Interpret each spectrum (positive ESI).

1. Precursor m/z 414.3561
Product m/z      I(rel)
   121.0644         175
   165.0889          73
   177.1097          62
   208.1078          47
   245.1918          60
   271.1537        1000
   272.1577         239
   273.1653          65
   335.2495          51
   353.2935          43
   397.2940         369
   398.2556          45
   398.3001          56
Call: Tentative composition C24H48NO4+. This scan alone may not settle the call. Some main peaks are unassigned, so the spectrum may be mixed. Eluted at 6.4 min.

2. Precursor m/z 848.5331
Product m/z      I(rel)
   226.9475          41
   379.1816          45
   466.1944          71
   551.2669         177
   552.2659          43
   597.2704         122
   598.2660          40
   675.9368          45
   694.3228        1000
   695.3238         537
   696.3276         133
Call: Tentative composition C48H75NNaO10+. This ion alone may not settle the call. Eluted at 6.5 min.

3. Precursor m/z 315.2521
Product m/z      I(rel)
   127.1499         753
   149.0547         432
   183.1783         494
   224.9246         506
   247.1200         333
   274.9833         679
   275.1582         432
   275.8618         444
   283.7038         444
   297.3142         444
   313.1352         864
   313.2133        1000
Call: Tentative composition C18H35O4+. This ion alone may not settle the call. Eluted at 7.0 min.

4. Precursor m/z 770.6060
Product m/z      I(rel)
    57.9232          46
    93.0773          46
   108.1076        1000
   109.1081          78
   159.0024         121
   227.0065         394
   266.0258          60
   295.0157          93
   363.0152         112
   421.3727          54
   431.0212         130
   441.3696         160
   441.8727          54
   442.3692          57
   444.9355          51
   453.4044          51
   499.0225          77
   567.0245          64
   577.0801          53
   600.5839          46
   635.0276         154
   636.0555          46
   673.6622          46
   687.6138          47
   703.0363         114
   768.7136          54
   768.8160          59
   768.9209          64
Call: Tentative composition C44H85NO7P+. Some main peaks are unassigned, so the spectrum may be mixed. Eluted at 11.9 min.

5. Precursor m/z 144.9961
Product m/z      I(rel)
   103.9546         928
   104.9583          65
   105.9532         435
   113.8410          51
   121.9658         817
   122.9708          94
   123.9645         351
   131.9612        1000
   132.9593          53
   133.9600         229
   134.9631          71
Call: Reads as inorganic or metal-containing ion. Confidence 0.80. Eluted at 12.1 min.

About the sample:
Source: Cyanobacteria
Mass spectrometer: maXis
Preparation in this study: Cyanobacterial extracts fractionated in 96-well plates, analyzed by LC-ESI-qToF MS/MS on a maXis instrument.
Study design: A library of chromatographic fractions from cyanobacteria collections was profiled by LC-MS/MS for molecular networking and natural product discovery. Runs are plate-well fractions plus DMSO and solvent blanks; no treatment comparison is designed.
Method: LC-ESI-qToF MS/MS, maXis
Title: Cyanobacteria
